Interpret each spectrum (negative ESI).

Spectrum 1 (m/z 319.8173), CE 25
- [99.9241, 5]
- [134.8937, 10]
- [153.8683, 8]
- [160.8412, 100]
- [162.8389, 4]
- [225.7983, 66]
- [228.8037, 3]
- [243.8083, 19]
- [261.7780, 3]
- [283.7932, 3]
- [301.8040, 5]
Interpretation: Reads as inorganic or metal-containing ion. Retention 0.7 min.

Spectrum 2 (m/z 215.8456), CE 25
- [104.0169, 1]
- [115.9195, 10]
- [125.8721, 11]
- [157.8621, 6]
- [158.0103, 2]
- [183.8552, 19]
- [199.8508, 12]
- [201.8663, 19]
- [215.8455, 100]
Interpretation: Reads as inorganic or metal-containing ion. Retention 0.6 min.

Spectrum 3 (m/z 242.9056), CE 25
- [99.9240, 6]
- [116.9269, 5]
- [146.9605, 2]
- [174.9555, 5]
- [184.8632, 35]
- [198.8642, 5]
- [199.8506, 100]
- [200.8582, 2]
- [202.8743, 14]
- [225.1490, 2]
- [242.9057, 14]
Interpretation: Reads as inorganic or metal-containing ion. Retention 0.6 min.

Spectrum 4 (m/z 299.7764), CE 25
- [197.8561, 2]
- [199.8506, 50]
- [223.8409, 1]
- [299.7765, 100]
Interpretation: Reads as inorganic or metal-containing ion. Retention 0.6 min.

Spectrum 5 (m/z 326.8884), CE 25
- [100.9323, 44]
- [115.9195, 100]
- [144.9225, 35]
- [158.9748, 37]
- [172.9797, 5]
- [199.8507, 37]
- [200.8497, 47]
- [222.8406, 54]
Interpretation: Reads as inorganic or metal-containing ion. Retention 0.6 min.

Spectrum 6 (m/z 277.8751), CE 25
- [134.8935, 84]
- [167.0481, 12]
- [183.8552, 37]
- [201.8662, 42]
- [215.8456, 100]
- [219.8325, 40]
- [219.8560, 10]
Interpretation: Reads as inorganic or metal-containing ion. Retention 0.6 min.

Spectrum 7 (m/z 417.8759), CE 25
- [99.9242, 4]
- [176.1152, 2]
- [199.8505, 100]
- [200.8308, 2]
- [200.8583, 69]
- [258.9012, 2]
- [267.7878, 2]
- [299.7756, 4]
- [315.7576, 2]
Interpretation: Reads as inorganic or metal-containing ion. Retention 0.6 min.

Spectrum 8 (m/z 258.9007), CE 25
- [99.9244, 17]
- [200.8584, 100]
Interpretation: Reads as inorganic or metal-containing ion. A better scan would help confirm this. Retention 0.6 min.

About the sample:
Sample origin: Homo sapiens
Acquired on: Thermo Q Exactive Orbitrap
Genotype: STBD1 knockdown (shSTBD1)
Medium: DMEM with 10% fetal bovine serum
Method: negative ion mode
Extract: methanol-chloroform lipid extraction
Material: renal cancer cells
Strain: RCC4
Study: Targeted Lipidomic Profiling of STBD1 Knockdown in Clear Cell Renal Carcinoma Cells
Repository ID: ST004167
